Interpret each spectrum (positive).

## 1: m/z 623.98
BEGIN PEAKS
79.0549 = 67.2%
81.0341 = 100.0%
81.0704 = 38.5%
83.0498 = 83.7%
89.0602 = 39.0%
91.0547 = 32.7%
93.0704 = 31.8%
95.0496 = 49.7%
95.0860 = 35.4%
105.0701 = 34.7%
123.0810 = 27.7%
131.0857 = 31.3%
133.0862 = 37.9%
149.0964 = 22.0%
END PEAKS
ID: Small ions: 149.0964 C10H13O+, 131.0857 C10H11+, 123.0810 C8H11O+, 105.0701 C8H9+, 95.0860 C7H11+, 95.0496 C6H7O+, 93.0704 C7H9+, 91.0547 C7H7+, 89.0602 C4H9O2+, 83.0498 C5H7O+, 81.0704 C6H9+, 81.0341 C5H5O+, 79.0549 C6H7+. Eluted at 3.8 min.

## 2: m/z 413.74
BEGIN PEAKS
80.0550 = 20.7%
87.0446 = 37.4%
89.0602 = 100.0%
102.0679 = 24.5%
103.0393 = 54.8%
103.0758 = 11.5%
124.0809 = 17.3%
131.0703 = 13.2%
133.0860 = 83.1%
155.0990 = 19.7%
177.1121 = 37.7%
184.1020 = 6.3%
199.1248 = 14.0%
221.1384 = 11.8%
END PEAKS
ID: Small ions: 131.0703 C6H11O3+, 103.0758 C5H11O2+, 103.0393 C4H7O3+, 89.0602 C4H9O2+, 87.0446 C4H7O2+. Eluted at 3.7 min.

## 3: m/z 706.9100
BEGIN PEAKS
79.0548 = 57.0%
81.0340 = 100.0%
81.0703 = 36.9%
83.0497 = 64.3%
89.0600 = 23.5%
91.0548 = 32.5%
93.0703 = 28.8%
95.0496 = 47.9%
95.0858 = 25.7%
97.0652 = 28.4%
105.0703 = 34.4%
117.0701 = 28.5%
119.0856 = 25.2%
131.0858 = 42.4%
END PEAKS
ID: Small ions: 131.0858 C10H11+, 119.0856 C9H11+, 117.0701 C9H9+, 105.0703 C8H9+, 97.0652 C6H9O+, 95.0858 C7H11+, 95.0496 C6H7O+, 93.0703 C7H9+, 91.0548 C7H7+, 89.0600 C4H9O2+, 83.0497 C5H7O+, 81.0703 C6H9+, 81.0340 C5H5O+, 79.0548 C6H7+. Eluted at 4.3 min.

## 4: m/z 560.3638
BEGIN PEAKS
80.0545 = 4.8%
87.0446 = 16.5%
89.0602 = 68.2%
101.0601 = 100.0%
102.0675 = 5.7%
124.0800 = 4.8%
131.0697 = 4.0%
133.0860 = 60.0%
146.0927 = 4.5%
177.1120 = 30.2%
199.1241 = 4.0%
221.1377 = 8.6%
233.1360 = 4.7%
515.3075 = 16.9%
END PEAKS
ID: Small ions: 101.0601 C5H9O2+, 89.0602 C4H9O2+, 87.0446 C4H7O2+. Eluted at 3.9 min.

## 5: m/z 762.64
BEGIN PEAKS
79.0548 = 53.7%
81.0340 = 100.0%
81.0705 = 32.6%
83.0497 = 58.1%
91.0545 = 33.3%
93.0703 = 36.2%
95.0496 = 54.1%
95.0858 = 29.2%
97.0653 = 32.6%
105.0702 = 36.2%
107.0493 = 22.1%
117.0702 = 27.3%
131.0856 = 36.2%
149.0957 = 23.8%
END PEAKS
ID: Small ions: 131.0856 C10H11+, 117.0702 C9H9+, 107.0493 C7H7O+, 105.0702 C8H9+, 97.0653 C6H9O+, 95.0858 C7H11+, 95.0496 C6H7O+, 93.0703 C7H9+, 91.0545 C7H7+, 83.0497 C5H7O+, 81.0705 C6H9+, 81.0340 C5H5O+, 79.0548 C6H7+. Eluted at 4.3 min.

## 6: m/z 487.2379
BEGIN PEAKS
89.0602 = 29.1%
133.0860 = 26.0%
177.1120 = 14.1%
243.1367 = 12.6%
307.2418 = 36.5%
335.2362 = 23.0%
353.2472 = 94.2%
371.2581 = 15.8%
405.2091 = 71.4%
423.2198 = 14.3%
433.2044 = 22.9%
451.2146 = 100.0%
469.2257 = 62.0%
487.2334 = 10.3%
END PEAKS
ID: Small ions: 89.0602 C4H9O2+. Eluted at 4.2 min.

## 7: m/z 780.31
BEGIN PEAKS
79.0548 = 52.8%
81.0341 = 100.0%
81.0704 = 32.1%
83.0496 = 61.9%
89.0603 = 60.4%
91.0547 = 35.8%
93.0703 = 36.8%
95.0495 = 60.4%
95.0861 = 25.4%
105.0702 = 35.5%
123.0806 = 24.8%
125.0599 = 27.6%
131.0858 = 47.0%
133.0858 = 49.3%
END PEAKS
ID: Small ions: 131.0858 C10H11+, 125.0599 C7H9O2+, 123.0806 C8H11O+, 105.0702 C8H9+, 95.0861 C7H11+, 95.0495 C6H7O+, 93.0703 C7H9+, 91.0547 C7H7+, 89.0603 C4H9O2+, 83.0496 C5H7O+, 81.0704 C6H9+, 81.0341 C5H5O+, 79.0548 C6H7+. Eluted at 4.3 min.

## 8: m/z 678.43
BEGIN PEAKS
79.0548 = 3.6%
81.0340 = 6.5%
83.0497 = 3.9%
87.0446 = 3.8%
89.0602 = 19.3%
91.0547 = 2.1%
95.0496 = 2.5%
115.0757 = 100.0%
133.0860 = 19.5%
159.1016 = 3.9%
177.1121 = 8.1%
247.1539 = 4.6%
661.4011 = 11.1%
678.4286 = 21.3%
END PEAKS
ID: Small ions: 115.0757 C6H11O2+, 89.0602 C4H9O2+, 81.0340 C5H5O+. Eluted at 4.4 min.

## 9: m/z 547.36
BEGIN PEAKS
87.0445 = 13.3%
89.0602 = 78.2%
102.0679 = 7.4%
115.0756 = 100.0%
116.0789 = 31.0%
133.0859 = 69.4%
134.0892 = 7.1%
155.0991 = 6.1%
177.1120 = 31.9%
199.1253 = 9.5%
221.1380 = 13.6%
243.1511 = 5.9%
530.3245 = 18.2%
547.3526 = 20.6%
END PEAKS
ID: Small ions: 115.0756 C6H11O2+, 89.0602 C4H9O2+, 87.0445 C4H7O2+. Eluted at 4.2 min.

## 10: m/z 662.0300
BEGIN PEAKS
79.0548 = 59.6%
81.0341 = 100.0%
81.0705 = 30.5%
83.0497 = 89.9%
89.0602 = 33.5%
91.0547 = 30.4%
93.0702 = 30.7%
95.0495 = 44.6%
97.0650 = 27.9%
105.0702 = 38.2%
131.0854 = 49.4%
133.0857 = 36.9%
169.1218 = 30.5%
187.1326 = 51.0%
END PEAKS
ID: Small ions: 131.0854 C10H11+, 105.0702 C8H9+, 97.0650 C6H9O+, 95.0495 C6H7O+, 93.0702 C7H9+, 91.0547 C7H7+, 89.0602 C4H9O2+, 83.0497 C5H7O+, 81.0705 C6H9+, 81.0341 C5H5O+, 79.0548 C6H7+. Eluted at 4.3 min.

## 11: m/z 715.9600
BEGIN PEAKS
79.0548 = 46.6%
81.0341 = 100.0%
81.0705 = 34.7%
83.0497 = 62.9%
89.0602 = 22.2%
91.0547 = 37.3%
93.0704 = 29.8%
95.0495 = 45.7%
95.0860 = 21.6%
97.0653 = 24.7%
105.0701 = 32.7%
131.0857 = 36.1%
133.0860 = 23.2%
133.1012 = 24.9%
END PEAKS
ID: Small ions: 131.0857 C10H11+, 105.0701 C8H9+, 97.0653 C6H9O+, 95.0860 C7H11+, 95.0495 C6H7O+, 93.0704 C7H9+, 91.0547 C7H7+, 89.0602 C4H9O2+, 83.0497 C5H7O+, 81.0705 C6H9+, 81.0341 C5H5O+, 79.0548 C6H7+. Eluted at 4.3 min.

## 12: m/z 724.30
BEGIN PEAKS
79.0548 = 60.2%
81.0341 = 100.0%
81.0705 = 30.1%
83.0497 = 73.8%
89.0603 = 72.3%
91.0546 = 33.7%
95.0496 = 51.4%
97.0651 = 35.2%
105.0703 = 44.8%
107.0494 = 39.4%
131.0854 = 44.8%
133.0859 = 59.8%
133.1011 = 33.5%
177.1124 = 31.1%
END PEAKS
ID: Small ions: 131.0854 C10H11+, 107.0494 C7H7O+, 105.0703 C8H9+, 97.0651 C6H9O+, 95.0496 C6H7O+, 91.0546 C7H7+, 89.0603 C4H9O2+, 83.0497 C5H7O+, 81.0705 C6H9+, 81.0341 C5H5O+, 79.0548 C6H7+. Eluted at 4.0 min.

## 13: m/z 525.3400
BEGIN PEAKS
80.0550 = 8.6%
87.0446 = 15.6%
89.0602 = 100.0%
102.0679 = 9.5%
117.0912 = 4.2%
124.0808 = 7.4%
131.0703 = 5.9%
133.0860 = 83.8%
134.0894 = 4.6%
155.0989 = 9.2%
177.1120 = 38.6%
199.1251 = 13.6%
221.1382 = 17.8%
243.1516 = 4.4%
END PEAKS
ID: Small ions: 131.0703 C6H11O3+, 89.0602 C4H9O2+, 87.0446 C4H7O2+. Eluted at 3.9 min.

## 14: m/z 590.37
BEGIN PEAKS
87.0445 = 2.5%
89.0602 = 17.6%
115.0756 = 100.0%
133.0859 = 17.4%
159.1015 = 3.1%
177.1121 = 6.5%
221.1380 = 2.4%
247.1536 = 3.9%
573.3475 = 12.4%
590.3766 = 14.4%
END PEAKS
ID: Small ions: 115.0756 C6H11O2+, 89.0602 C4H9O2+. Eluted at 4.3 min.

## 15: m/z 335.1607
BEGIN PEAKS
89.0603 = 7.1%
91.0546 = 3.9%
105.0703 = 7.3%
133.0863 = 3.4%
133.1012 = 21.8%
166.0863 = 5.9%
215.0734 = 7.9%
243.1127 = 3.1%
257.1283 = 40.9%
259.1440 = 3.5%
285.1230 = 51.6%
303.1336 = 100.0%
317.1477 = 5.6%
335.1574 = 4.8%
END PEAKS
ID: Small ions: 105.0703 C8H9+, 89.0603 C4H9O2+. Eluted at 4.0 min.

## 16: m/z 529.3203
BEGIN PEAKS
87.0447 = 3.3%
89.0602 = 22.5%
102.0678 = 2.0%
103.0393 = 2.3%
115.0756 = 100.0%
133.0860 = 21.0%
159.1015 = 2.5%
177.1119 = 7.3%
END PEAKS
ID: Small ions: 115.0756 C6H11O2+, 89.0602 C4H9O2+. Eluted at 4.2 min.

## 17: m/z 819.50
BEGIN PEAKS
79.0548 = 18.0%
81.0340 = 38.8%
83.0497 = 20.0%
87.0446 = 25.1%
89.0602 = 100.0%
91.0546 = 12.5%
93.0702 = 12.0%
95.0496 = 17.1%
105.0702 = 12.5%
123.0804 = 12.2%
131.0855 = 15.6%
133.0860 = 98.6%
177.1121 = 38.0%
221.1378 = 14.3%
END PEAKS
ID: Small ions: 131.0855 C10H11+, 123.0804 C8H11O+, 105.0702 C8H9+, 95.0496 C6H7O+, 93.0702 C7H9+, 91.0546 C7H7+, 89.0602 C4H9O2+, 87.0446 C4H7O2+, 83.0497 C5H7O+, 81.0340 C5H5O+, 79.0548 C6H7+. Eluted at 4.3 min.

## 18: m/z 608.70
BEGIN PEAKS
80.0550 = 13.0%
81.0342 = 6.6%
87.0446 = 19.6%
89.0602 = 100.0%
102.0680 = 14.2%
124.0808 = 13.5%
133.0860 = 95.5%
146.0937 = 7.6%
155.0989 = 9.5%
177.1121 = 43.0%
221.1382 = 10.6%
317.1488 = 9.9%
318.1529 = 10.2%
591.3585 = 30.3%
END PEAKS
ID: Small ions: 89.0602 C4H9O2+, 87.0446 C4H7O2+, 81.0342 C5H5O+. Eluted at 4.4 min.

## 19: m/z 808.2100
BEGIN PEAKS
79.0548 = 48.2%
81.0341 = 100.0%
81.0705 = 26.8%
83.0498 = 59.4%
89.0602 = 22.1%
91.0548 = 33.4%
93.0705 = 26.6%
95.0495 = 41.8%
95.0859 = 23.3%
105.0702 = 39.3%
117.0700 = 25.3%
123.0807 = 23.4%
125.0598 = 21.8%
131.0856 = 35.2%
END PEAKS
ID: Small ions: 131.0856 C10H11+, 125.0598 C7H9O2+, 123.0807 C8H11O+, 117.0700 C9H9+, 105.0702 C8H9+, 95.0859 C7H11+, 95.0495 C6H7O+, 93.0705 C7H9+, 91.0548 C7H7+, 89.0602 C4H9O2+, 83.0498 C5H7O+, 81.0705 C6H9+, 81.0341 C5H5O+, 79.0548 C6H7+. Eluted at 4.3 min.

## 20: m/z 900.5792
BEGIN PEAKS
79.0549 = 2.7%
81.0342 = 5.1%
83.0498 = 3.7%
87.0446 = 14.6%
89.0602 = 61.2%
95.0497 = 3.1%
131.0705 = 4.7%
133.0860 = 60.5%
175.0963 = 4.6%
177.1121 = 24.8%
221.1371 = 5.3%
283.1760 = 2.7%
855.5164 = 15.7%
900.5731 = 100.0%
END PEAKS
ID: Small ions: 131.0705 C6H11O3+, 95.0497 C6H7O+, 89.0602 C4H9O2+, 87.0446 C4H7O2+, 83.0498 C5H7O+, 81.0342 C5H5O+. Eluted at 3.7 min.

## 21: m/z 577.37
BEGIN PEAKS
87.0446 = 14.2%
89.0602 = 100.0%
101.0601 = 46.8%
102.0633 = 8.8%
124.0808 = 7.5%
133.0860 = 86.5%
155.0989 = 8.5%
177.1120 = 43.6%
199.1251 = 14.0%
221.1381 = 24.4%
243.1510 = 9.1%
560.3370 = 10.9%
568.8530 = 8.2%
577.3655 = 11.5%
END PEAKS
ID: Small ions: 101.0601 C5H9O2+, 89.0602 C4H9O2+, 87.0446 C4H7O2+. Eluted at 3.9 min.

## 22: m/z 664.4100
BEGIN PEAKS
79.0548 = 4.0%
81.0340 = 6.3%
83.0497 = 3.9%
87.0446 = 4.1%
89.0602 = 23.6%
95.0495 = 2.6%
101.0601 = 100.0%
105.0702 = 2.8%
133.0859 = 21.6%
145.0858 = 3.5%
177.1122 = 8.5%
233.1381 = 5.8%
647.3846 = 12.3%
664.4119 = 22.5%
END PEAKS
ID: Small ions: 101.0601 C5H9O2+, 89.0602 C4H9O2+, 81.0340 C5H5O+. Eluted at 4.1 min.

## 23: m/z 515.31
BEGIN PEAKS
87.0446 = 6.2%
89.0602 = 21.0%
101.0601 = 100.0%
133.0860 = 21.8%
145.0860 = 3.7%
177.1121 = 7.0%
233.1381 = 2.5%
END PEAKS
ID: Small ions: 101.0601 C5H9O2+, 89.0602 C4H9O2+, 87.0446 C4H7O2+. Eluted at 3.9 min.

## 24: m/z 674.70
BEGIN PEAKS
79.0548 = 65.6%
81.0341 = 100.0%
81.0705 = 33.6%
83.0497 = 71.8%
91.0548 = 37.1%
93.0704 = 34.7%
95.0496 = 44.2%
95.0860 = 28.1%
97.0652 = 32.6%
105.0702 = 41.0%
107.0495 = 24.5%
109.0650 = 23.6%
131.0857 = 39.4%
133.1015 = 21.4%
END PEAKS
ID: Small ions: 131.0857 C10H11+, 109.0650 C7H9O+, 107.0495 C7H7O+, 105.0702 C8H9+, 97.0652 C6H9O+, 95.0860 C7H11+, 95.0496 C6H7O+, 93.0704 C7H9+, 91.0548 C7H7+, 83.0497 C5H7O+, 81.0705 C6H9+, 81.0341 C5H5O+, 79.0548 C6H7+. Eluted at 3.9 min.

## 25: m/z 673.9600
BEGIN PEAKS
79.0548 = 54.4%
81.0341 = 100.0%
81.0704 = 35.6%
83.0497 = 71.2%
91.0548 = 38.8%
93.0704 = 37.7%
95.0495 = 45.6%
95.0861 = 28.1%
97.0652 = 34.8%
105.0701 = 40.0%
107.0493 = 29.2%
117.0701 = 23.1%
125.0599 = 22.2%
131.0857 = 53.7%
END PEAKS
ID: Small ions: 131.0857 C10H11+, 125.0599 C7H9O2+, 117.0701 C9H9+, 107.0493 C7H7O+, 105.0701 C8H9+, 97.0652 C6H9O+, 95.0861 C7H11+, 95.0495 C6H7O+, 93.0704 C7H9+, 91.0548 C7H7+, 83.0497 C5H7O+, 81.0704 C6H9+, 81.0341 C5H5O+, 79.0548 C6H7+. Eluted at 4.3 min.

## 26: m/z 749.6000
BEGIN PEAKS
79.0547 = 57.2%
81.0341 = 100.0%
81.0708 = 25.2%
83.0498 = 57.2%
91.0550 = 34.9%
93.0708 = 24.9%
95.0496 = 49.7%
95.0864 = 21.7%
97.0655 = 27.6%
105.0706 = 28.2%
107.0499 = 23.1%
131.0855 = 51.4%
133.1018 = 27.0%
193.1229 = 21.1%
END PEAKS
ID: Small ions: 131.0855 C10H11+, 107.0499 C7H7O+, 105.0706 C8H9+, 97.0655 C6H9O+, 95.0496 C6H7O+, 91.0550 C7H7+, 83.0498 C5H7O+, 81.0341 C5H5O+, 79.0547 C6H7+. Eluted at 3.6 min.

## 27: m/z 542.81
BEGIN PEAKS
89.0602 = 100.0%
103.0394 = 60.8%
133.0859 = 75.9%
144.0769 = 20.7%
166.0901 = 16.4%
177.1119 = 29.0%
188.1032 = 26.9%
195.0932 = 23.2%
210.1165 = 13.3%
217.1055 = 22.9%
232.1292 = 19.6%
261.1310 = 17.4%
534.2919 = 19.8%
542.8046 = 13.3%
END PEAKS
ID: Small ions: 144.0769 C5H10N3O2+, 103.0394 C4H7O3+, 89.0602 C4H9O2+. Eluted at 4.0 min.

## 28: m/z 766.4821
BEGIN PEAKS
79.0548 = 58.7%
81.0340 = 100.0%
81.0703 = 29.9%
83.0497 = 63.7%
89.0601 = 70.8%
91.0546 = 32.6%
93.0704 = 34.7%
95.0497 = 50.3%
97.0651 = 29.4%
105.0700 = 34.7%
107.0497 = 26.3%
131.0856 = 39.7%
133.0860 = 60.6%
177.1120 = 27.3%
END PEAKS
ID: Small ions: 131.0856 C10H11+, 107.0497 C7H7O+, 105.0700 C8H9+, 97.0651 C6H9O+, 95.0497 C6H7O+, 93.0704 C7H9+, 91.0546 C7H7+, 89.0601 C4H9O2+, 83.0497 C5H7O+, 81.0703 C6H9+, 81.0340 C5H5O+, 79.0548 C6H7+. Eluted at 4.2 min.

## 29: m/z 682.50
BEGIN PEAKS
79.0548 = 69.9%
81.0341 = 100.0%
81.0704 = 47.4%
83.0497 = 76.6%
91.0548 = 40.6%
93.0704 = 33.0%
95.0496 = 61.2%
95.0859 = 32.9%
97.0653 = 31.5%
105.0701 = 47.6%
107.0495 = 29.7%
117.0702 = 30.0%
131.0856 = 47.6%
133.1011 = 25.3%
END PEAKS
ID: Small ions: 131.0856 C10H11+, 117.0702 C9H9+, 107.0495 C7H7O+, 105.0701 C8H9+, 97.0653 C6H9O+, 95.0859 C7H11+, 95.0496 C6H7O+, 93.0704 C7H9+, 91.0548 C7H7+, 83.0497 C5H7O+, 81.0704 C6H9+, 81.0341 C5H5O+, 79.0548 C6H7+. Eluted at 4.3 min.

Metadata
Sample origin: Homo sapiens
MS platform: Q Exactive
Sample metadata: material: feces; method: Q Exactive
Project: AMG SeedGrant
Repository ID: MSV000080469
